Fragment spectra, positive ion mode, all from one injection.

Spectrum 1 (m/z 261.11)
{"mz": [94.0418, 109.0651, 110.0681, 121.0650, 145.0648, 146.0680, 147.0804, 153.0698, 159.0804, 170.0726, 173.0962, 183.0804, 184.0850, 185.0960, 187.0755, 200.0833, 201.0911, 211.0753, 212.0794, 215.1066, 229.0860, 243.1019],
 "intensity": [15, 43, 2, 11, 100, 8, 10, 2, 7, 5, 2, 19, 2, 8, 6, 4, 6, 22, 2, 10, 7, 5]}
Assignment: By mass alone: 121.0650 C8H9O+, 109.0651 C7H9O+. No formula scored well. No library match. tR 3.9 min.

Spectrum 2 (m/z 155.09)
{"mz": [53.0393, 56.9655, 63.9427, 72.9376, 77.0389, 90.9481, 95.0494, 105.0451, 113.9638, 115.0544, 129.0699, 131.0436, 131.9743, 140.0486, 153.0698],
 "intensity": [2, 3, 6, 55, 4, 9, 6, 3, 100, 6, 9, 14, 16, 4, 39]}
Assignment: Reads as inorganic or metal-containing ion. tR 4.0 min.

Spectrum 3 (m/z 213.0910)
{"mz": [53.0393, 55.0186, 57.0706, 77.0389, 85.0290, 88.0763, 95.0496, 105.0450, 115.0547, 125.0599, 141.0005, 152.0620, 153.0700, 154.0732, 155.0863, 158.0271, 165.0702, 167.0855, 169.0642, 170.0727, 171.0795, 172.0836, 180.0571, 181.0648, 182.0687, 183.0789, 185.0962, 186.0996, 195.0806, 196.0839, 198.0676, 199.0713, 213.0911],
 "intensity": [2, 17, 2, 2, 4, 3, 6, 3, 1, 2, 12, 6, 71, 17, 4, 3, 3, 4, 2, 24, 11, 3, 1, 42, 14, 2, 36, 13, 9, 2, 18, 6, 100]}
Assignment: By mass alone: 155.0863 C12H11+, 95.0496 C6H7O+, 85.0290 C4H5O2+, 55.0186 C3H3O+. No formula scored well. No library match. tR 4.0 min.

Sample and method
Organism or sample type: Euphorbiaceae
Acquired on: Q-Exactive Plus
Preparation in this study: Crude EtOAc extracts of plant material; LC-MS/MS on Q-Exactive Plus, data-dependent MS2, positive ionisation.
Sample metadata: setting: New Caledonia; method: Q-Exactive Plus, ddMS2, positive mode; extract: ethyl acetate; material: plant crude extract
Data set: New Caledonian Euphorbiaceae part2
Accession: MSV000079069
